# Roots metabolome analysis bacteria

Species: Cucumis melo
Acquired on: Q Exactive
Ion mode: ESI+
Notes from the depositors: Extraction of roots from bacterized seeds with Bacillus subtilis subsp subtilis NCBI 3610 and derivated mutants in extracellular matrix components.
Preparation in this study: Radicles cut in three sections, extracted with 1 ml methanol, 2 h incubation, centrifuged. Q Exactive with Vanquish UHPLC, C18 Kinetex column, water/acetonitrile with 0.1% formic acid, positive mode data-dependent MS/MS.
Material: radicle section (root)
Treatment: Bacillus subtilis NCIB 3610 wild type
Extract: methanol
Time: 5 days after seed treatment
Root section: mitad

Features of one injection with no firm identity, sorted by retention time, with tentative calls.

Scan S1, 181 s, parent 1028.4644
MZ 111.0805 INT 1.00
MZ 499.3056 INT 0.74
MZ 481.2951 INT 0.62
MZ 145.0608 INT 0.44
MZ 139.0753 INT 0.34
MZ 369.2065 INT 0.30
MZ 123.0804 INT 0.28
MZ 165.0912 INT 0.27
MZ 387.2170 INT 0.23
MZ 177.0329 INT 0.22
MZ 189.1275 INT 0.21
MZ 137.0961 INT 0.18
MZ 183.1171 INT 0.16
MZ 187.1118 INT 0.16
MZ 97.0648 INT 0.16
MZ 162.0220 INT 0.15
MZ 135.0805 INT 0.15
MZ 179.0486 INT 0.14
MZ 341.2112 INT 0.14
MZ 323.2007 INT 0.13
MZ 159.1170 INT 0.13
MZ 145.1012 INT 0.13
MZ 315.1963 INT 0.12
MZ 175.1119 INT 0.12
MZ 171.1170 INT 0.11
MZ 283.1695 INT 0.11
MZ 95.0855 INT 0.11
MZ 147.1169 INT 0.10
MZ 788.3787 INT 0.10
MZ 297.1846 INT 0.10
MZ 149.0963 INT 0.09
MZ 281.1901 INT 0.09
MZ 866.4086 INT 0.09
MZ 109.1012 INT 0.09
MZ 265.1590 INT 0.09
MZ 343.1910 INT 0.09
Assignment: C48H74N3O19S+; most likely C48H73N3O19S as [M+H]+. No structure assigned. (p = 0.73).
Annotated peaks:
- 95.0855: C7H11+
- 97.0648: C6H9O+
- 109.1012: C8H13+
- 111.0805: C7H11O+
- 123.0804: C8H11O+
- 135.0805: C9H11O+
- 137.0961: C9H13O+
- 139.0753: C8H11O2+
- 145.0608: C5H9N2O3+
- 145.1012: C11H13+
- 147.1169: C11H15+
- 149.0963: C10H13O+
- 159.1170: C12H15+
- 162.0220: C5H8NO3S+
- 165.0912: C10H13O2+
- 171.1170: C13H15+
- 175.1119: C12H15O+
- 183.1171: C14H15+
- 187.1118: C13H15O+
- 189.1275: C13H17O+
- 315.1963: C20H27O3+

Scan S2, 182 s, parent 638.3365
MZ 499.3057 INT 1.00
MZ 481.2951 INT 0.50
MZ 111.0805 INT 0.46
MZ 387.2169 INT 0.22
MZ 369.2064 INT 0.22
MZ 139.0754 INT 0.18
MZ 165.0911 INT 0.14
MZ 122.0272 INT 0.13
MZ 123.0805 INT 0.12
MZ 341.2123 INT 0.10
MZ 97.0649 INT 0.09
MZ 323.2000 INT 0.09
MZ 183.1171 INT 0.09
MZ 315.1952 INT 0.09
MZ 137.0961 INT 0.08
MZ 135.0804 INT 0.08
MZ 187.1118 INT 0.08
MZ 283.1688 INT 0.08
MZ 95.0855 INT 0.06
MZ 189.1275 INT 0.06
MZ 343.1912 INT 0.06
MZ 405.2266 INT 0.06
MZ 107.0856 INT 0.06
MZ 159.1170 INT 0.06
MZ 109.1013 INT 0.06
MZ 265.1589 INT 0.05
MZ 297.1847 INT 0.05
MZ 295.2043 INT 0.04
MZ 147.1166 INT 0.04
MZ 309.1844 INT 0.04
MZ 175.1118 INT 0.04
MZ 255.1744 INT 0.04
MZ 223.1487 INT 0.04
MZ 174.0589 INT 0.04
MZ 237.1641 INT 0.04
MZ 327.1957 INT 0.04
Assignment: C33H52NO9S+; most likely C33H51NO9S as [M+H]+. No structure assigned. (p = 0.76).
Annotated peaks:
- 95.0855: C7H11+
- 97.0649: C6H9O+
- 107.0856: C8H11+
- 109.1013: C8H13+
- 111.0805: C7H11O+
- 122.0272: C3H8NO2S+
- 123.0805: C8H11O+
- 135.0804: C9H11O+
- 137.0961: C9H13O+
- 139.0754: C8H11O2+
- 147.1166: C11H15+
- 159.1170: C12H15+
- 165.0911: C10H13O2+
- 174.0589: C7H12NO2S+
- 175.1118: C12H15O+
- 183.1171: C14H15+
- 187.1118: C13H15O+
- 189.1275: C13H17O+
- 223.1487: C17H19+
- 255.1744: C18H23O+
- 265.1589: C19H21O+
- 283.1688: C19H23O2+
- 297.1847: C20H25O2+
- 309.1844: C21H25O2+
- 315.1952: C20H27O3+
- 323.2000: C22H27O2+
- 341.2123: C22H29O3+
- 343.1912: C21H27O4+
- 369.2064: C23H29O4+
- 387.2169: C23H31O5+
- 405.2266: C23H33O6+
- 481.2951: C30H41O5+
- 499.3057: C30H43O6+
Candidates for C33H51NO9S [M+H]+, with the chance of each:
- CC1(C)C(=O)C(O)CC2C1=CCC1C2(C)C(=O)CC2(C)C(C(C)(O)C(=O)CC(SCC(N)C(=O)O)C(C)(C)O)C(O)CC12C (in silico): 0.14
- other: 0.86

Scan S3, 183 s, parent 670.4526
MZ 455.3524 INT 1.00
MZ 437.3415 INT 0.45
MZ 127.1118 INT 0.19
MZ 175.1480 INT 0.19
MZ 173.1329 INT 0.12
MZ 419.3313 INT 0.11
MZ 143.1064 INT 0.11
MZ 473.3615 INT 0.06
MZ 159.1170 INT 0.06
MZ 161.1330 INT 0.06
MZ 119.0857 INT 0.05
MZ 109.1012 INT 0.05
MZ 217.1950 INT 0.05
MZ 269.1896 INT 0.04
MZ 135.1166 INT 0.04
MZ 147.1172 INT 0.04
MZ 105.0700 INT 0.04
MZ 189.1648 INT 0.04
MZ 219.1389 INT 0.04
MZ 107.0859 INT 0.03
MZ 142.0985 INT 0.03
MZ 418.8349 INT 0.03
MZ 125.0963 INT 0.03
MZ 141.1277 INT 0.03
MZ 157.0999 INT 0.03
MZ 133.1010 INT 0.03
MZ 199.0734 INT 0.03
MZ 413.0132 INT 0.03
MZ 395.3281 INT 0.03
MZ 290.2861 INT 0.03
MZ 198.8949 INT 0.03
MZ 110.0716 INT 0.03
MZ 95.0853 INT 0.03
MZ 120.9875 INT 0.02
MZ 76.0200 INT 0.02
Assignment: C36H64NO10+; most likely C36H60O10 as [M+NH4]+. No structure assigned. Much of the strong signal is not assigned to this ion.

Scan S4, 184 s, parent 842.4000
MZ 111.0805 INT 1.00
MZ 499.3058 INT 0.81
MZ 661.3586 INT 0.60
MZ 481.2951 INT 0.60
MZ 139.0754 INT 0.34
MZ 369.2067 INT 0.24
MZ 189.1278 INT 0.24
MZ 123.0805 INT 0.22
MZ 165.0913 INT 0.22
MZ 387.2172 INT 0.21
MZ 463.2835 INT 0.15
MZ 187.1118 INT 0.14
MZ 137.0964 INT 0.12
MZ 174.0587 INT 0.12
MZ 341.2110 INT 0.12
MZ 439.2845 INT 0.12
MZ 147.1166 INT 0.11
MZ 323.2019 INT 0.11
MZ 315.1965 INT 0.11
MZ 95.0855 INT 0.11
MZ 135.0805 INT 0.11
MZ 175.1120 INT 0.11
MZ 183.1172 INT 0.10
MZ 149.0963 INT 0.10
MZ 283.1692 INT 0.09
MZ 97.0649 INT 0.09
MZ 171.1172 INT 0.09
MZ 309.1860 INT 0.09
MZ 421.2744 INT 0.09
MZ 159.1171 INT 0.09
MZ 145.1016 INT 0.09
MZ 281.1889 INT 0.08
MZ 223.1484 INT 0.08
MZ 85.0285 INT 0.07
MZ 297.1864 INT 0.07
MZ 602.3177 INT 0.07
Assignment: Best ion formula, uncertain: C41H64NO15S+. (p = 0.69).
Annotated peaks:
- 85.0285: C4H5O2+
- 95.0855: C7H11+
- 97.0649: C6H9O+
- 111.0805: C7H11O+
- 123.0805: C8H11O+
- 135.0805: C9H11O+
- 137.0964: C9H13O+
- 139.0754: C8H11O2+
- 145.1016: C11H13+
- 147.1166: C11H15+
- 149.0963: C10H13O+
- 159.1171: C12H15+
- 165.0913: C10H13O2+
- 171.1172: C13H15+
- 174.0587: C7H12NO2S+
- 175.1120: C12H15O+
- 183.1172: C14H15+
- 187.1118: C13H15O+
- 189.1278: C13H17O+
- 223.1484: C17H19+
- 281.1889: C20H25O+
- 283.1692: C19H23O2+
- 297.1864: C20H25O2+
- 309.1860: C21H25O2+
- 315.1965: C20H27O3+
- 323.2019: C22H27O2+
- 341.2110: C22H29O3+
- 369.2067: C23H29O4+
- 387.2172: C23H31O5+
- 421.2744: C28H37O3+
- 439.2845: C28H39O4+
- 463.2835: C30H39O4+
- 481.2951: C30H41O5+
- 499.3058: C30H43O6+

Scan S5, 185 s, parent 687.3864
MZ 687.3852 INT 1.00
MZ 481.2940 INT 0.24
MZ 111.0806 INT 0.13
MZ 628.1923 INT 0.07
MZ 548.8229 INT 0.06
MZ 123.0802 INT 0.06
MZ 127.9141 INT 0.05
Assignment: Best ion formula, uncertain: C40H56NaO8+. (p = 0.65).
Annotated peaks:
- 111.0806: C7H11O+
- 123.0802: C8H11O+
- 687.3852: precursor
Candidates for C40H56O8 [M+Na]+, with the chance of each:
- Bisandrographolide A, C=C1CCC2C(C)(CO)C(O)CCC2(C)C1C=CC1=CC(C(CC2C(=C)CCC3C(C)(CO)C(O)CCC23C)C2=CCOC2=O)OC1=O: 0.17
- other: 0.83

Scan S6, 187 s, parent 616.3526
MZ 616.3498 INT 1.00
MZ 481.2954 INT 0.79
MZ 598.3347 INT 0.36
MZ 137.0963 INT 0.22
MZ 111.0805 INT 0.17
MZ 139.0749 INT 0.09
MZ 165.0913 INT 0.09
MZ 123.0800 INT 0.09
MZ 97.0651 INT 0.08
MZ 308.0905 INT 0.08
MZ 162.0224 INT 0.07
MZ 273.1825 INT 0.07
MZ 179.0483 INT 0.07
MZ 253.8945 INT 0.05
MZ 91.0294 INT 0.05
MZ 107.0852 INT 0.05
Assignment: By mass alone: 137.0963 C9H13O+, 111.0805 C7H11O+, 107.0852 C8H11+, 97.0651 C6H9O+, 91.0294 C5H3N2+.

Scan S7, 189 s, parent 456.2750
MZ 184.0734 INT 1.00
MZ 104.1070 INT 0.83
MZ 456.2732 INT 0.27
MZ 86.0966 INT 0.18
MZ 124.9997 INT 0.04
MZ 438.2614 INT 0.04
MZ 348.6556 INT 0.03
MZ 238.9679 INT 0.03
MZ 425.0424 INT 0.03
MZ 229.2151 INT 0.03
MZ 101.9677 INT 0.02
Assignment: Tentatively the lipid LPC 12:0;O (C20H42NO8P, [M+H]+). (p = 0.51).
Annotated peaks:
- 86.0966: C5H12N+
- 104.1070: C5H14NO+
- 184.0734: C5H15NO4P+
- 456.2732: precursor

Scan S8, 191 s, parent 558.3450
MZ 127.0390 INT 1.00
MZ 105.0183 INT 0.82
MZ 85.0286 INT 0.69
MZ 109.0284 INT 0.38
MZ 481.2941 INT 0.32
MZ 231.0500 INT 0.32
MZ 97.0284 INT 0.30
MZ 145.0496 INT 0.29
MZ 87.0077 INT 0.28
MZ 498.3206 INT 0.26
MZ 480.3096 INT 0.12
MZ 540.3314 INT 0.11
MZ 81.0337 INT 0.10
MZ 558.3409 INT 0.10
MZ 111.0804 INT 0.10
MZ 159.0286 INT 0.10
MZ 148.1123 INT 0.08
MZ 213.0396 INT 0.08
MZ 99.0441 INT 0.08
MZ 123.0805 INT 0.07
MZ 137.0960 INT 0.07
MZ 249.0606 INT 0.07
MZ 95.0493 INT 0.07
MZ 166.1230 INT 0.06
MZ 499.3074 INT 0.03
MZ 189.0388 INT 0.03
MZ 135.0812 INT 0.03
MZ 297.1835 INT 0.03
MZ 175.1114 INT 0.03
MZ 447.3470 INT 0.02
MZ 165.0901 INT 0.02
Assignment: Tentatively CC(=O)OC(C)(C)C=CC(=O)C(C)(O)C1C(O)CC2(C)C3CC=C4C(CC(N)C(=O)C4(C)C)C3(C)C(=O)CC12C (C32H47NO7, [M+H]+). This scan alone may not settle the call. (p = 0.62).
Annotated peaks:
- 81.0337: C5H5O+
- 85.0286: C4H5O2+
- 87.0077: C3H3O3+
- 95.0493: C6H7O+
- 97.0284: C5H5O2+
- 99.0441: C5H7O2+
- 105.0183: C3H5O4+
- 109.0284: C6H5O2+
- 111.0804: C7H11O+
- 123.0805: C8H11O+
- 127.0390: C6H7O3+
- 137.0960: C9H13O+
- 145.0496: C6H9O4+
- 148.1123: C10H14N+
- 159.0286: C6H7O5+
- 166.1230: C10H16NO+
- 213.0396: C9H9O6+
- 231.0500: C9H11O7+
- 480.3096: C30H42NO4+ (loss of C2H6O3)
- 481.2941: C30H41O5+ (loss of C2H7NO2)
- 498.3206: C30H44NO5+ (loss of C2H4O2)
- 540.3314: C32H46NO6+ (loss of H2O)
- 558.3409: precursor
Candidates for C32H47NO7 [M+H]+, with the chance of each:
- CC(=O)OC(C)(C)C=CC(=O)C(C)(O)C1C(O)CC2(C)C3CC=C4C(CC(N)C(=O)C4(C)C)C3(C)C(=O)CC12C: 0.62
- other: 0.38
